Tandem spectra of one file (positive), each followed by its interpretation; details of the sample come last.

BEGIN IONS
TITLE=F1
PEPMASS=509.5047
226.217 23 C14H28NO+
253.264 16 C16H33N2+
254.249 100 C16H32NO+
255.253 20
271.275 15 C16H35N2O+
281.296 14 C18H37N2+
282.280 99 C18H36NO+
283.284 25
299.307 13 C18H39N2O+
310.311 28 C20H40NO+ (C12H25NO lost)
END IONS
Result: [M+H]+ of C32H64N2O2; a weak lead is N-[2-(tetradecanoylamino)ethyl]hexadecanamide, CCCCCCCCCCCCCCCC(=O)NCCNC(=O)CCCCCCCCCCCCC or something close to it. Class: Fatty Acyls. Estimated probability 0.50. Retention time: 9.4 min.
Possible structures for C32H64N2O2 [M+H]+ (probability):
  50% N-[2-(tetradecanoylamino)ethyl]hexadecanamide, CCCCCCCCCCCCCCCC(=O)NCCNC(=O)CCCCCCCCCCCCC
  50% other

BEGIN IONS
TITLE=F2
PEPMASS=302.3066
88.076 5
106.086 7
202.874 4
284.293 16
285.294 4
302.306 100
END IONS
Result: Composition C18H40NO2+; not identified further. This scan alone may not settle the call. Retention time: 4.2 min.

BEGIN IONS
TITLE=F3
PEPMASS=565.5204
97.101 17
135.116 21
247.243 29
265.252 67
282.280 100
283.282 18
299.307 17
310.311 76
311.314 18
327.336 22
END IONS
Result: Composition C36H69O4+; not identified further. This scan alone may not settle the call. Some main peaks are unassigned, so the spectrum may be mixed. Retention time: 9.3 min.

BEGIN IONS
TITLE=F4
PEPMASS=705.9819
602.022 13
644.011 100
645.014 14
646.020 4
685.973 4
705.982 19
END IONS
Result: Formula: undetermined. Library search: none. Retention time: 1.4 min.

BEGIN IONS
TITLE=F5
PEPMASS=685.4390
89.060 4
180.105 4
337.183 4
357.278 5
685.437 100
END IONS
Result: Tentative composition C42H63NaO4P+. This ion alone may not settle the call. Retention time: 7.3 min.

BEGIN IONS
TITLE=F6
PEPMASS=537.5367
111.116 4
256.263 7 C16H34NO+
281.296 23 C18H37N2+
282.279 100 C18H36NO+
283.283 25
299.306 28 C18H39N2O+
318.790 5
365.166 4
499.272 9
537.536 5 precursor
END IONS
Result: [M+H]+ of C34H68N2O2; a weak lead is N-[2-(hexadecanoylamino)ethyl]hexadecanamide, CCCCCCCCCCCCCCCC(=O)NCCNC(=O)CCCCCCCCCCCCCCC or something close to it. Class: Fatty Acyls. This scan alone may not settle the call. Estimated probability 0.60. Retention time: 8.5 min.
Possible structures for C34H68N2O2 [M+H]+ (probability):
  60% N-[2-(hexadecanoylamino)ethyl]hexadecanamide, CCCCCCCCCCCCCCCC(=O)NCCNC(=O)CCCCCCCCCCCCCCC
  40% other

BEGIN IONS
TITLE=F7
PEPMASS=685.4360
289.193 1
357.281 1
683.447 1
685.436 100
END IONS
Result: Composition C42H63NaO4P+; not identified further. This ion alone may not settle the call. Retention time: 7.6 min.

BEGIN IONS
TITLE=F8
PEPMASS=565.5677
281.296 18 C18H37N2+
282.280 100 C18H36NO+
283.284 21
299.307 21 C18H39N2O+
309.327 19 C20H41N2+
310.311 99 C20H40NO+
311.315 24
327.338 23 C20H43N2O+
328.340 5
565.567 7 precursor
END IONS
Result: [M+H]+ of C36H72N2O2; probably N-[2-(hexadecanoylamino)ethyl]octadecanamide, CCCCCCCCCCCCCCCCCC(=O)NCCNC(=O)CCCCCCCCCCCCCCC or a near isomer. Class: Fatty Acyls. Estimated probability 0.73. Retention time: 9.7 min.
Possible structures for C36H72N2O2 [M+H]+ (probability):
  73% N-[2-(hexadecanoylamino)ethyl]octadecanamide, CCCCCCCCCCCCCCCCCC(=O)NCCNC(=O)CCCCCCCCCCCCCCC
  27% other

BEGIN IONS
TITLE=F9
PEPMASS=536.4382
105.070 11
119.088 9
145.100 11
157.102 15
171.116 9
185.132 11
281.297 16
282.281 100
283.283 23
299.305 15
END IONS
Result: By mass alone: 171.116 C13H15+, 157.102 C12H13+, 105.070 C8H9+. Formula: undetermined. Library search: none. Retention time: 8.8 min.

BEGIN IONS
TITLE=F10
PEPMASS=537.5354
281.296 15 C18H37N2+
282.280 100 C18H36NO+
283.283 24
299.306 18 C18H39N2O+
300.310 5
END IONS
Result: [M+H]+ of C34H68N2O2; a weak lead is N-[2-(hexadecanoylamino)ethyl]hexadecanamide, CCCCCCCCCCCCCCCC(=O)NCCNC(=O)CCCCCCCCCCCCCCC or something close to it. Class: Fatty Acyls. Estimated probability 0.68. Retention time: 7.9 min.
Possible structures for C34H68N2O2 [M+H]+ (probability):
  68% N-[2-(hexadecanoylamino)ethyl]hexadecanamide, CCCCCCCCCCCCCCCC(=O)NCCNC(=O)CCCCCCCCCCCCCCC
  32% other

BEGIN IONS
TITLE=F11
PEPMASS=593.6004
142.937 11
309.327 13 C20H41N2+
310.310 100 C20H40NO+
311.315 29
327.336 32
328.342 10
495.270 5
593.607 5
END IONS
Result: [M+H]+ of C38H76N2O2; probably CCCCCCCCCCCCCCCCCC(=O)NCCNC(=O)CCCCCCCCCCCCCCCCC or a near isomer. Estimated probability 0.75. Retention time: 7.8 min.
Possible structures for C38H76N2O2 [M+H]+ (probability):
  75% CCCCCCCCCCCCCCCCCC(=O)NCCNC(=O)CCCCCCCCCCCCCCCCC
  25% other

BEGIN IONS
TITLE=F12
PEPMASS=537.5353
281.296 15 C18H37N2+
282.280 100 C18H36NO+
283.282 17
299.306 20 C18H39N2O+
300.308 4
END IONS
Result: [M+H]+ of C34H68N2O2; a weak lead is N-[2-(hexadecanoylamino)ethyl]hexadecanamide, CCCCCCCCCCCCCCCC(=O)NCCNC(=O)CCCCCCCCCCCCCCC or something close to it. Class: Fatty Acyls. Estimated probability 0.68. Retention time: 7.9 min.
Possible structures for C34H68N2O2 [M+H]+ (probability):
  68% N-[2-(hexadecanoylamino)ethyl]hexadecanamide, CCCCCCCCCCCCCCCC(=O)NCCNC(=O)CCCCCCCCCCCCCCC
  32% other

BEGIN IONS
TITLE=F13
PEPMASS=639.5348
95.086 7 C7H11+
121.101 9 C9H13+
147.118 11
163.150 7
195.139 9 C12H19O2+
215.180 16 C16H23+
221.158 11
261.183 11
357.280 100 C24H37O2+
358.281 35
END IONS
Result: Tentative composition C42H71O4+. Class: Steroids and steroid derivatives. Estimated probability 0.90. Retention time: 7.4 min.

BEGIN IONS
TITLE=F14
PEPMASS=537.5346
281.295 24 C18H37N2+
282.278 100 C18H36NO+
283.283 22
299.306 17 C18H39N2O+
300.308 4
318.791 11
355.070 4
363.787 7
408.792 9
453.786 4
END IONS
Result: [M+H]+ of C34H68N2O2; a weak lead is N-[2-(hexadecanoylamino)ethyl]hexadecanamide, CCCCCCCCCCCCCCCC(=O)NCCNC(=O)CCCCCCCCCCCCCCC or something close to it. Class: Fatty Acyls. Estimated probability 0.63. Retention time: 9.5 min.
Possible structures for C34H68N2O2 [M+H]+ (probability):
  63% N-[2-(hexadecanoylamino)ethyl]hexadecanamide, CCCCCCCCCCCCCCCC(=O)NCCNC(=O)CCCCCCCCCCCCCCC
  37% other

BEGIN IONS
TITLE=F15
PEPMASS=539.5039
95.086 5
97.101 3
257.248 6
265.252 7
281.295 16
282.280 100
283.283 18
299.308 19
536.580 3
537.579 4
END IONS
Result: Composition C34H67O4+; not identified further. This scan alone may not settle the call. Some main peaks are unassigned, so the spectrum may be mixed. Retention time: 9.4 min.

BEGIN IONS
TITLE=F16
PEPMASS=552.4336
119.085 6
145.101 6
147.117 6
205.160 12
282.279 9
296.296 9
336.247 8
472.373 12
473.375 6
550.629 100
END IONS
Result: By mass alone: 147.117 C11H15+, 145.101 C11H13+, 119.085 C9H11+. Formula: undetermined. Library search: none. Retention time: 9.0 min.

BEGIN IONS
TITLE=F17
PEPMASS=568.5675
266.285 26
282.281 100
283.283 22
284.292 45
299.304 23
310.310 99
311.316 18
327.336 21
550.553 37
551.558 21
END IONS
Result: Composition C36H74NO3+; not identified further. This scan alone may not settle the call. Retention time: 9.3 min.

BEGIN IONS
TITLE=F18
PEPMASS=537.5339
256.266 5
281.296 19 C18H37N2+
282.279 100 C18H36NO+
283.281 21
299.305 21 C18H39N2O+
300.305 4
309.284 4
END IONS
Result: [M+H]+ of C34H68N2O2; a weak lead is N-[2-(hexadecanoylamino)ethyl]hexadecanamide, CCCCCCCCCCCCCCCC(=O)NCCNC(=O)CCCCCCCCCCCCCCC or something close to it. Class: Fatty Acyls. Estimated probability 0.68. Retention time: 7.8 min.
Possible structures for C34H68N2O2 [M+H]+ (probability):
  68% N-[2-(hexadecanoylamino)ethyl]hexadecanamide, CCCCCCCCCCCCCCCC(=O)NCCNC(=O)CCCCCCCCCCCCCCC
  32% other

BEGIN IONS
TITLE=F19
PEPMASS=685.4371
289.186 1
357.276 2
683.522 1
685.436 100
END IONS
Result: Composition C42H63NaO4P+; not identified further. This ion alone may not settle the call. Retention time: 7.5 min.

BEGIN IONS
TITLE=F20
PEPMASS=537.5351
184.887 3
256.266 3
281.296 18 C18H37N2+
282.279 100 C18H36NO+
283.283 17
284.284 4
299.308 17
300.312 6
END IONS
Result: [M+H]+ of C34H68N2O2; a weak lead is N-[2-(hexadecanoylamino)ethyl]hexadecanamide, CCCCCCCCCCCCCCCC(=O)NCCNC(=O)CCCCCCCCCCCCCCC or something close to it. Class: Fatty Acyls. Estimated probability 0.68. Retention time: 7.8 min.
Possible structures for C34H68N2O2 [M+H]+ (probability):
  68% N-[2-(hexadecanoylamino)ethyl]hexadecanamide, CCCCCCCCCCCCCCCC(=O)NCCNC(=O)CCCCCCCCCCCCCCC
  32% other

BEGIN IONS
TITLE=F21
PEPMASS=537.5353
184.889 3
281.295 17 C18H37N2+
282.280 100 C18H36NO+
283.284 20
299.305 21 C18H39N2O+
300.310 4
537.541 4 precursor
END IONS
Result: [M+H]+ of C34H68N2O2; a weak lead is N-[2-(hexadecanoylamino)ethyl]hexadecanamide, CCCCCCCCCCCCCCCC(=O)NCCNC(=O)CCCCCCCCCCCCCCC or something close to it. Class: Fatty Acyls. Estimated probability 0.68. Retention time: 7.9 min.
Possible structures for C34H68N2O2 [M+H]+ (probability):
  68% N-[2-(hexadecanoylamino)ethyl]hexadecanamide, CCCCCCCCCCCCCCCC(=O)NCCNC(=O)CCCCCCCCCCCCCCC
  32% other

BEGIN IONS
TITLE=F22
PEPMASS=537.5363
281.295 17 C18H37N2+
282.280 100 C18H36NO+
283.281 18
299.306 17 C18H39N2O+
300.310 4
318.792 5
363.794 5
381.804 4
408.786 8
453.786 6
END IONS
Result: [M+H]+ of C34H68N2O2; a weak lead is N-[2-(hexadecanoylamino)ethyl]hexadecanamide, CCCCCCCCCCCCCCCC(=O)NCCNC(=O)CCCCCCCCCCCCCCC or something close to it. Class: Fatty Acyls. Estimated probability 0.64. Retention time: 9.4 min.
Possible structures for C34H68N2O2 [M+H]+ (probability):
  64% N-[2-(hexadecanoylamino)ethyl]hexadecanamide, CCCCCCCCCCCCCCCC(=O)NCCNC(=O)CCCCCCCCCCCCCCC
  36% other

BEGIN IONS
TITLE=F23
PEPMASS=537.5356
281.295 15 C18H37N2+
282.279 100 C18H36NO+
283.283 32
299.306 18 C18H39N2O+
300.310 5
318.793 12
355.070 6
363.795 9
408.790 8
453.788 5
END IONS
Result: [M+H]+ of C34H68N2O2; a weak lead is N-[2-(hexadecanoylamino)ethyl]hexadecanamide, CCCCCCCCCCCCCCCC(=O)NCCNC(=O)CCCCCCCCCCCCCCC or something close to it. Class: Fatty Acyls. Estimated probability 0.64. Retention time: 9.4 min.
Possible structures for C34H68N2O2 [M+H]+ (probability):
  64% N-[2-(hexadecanoylamino)ethyl]hexadecanamide, CCCCCCCCCCCCCCCC(=O)NCCNC(=O)CCCCCCCCCCCCCCC
  36% other

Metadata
Sample metadata: a blank or control run
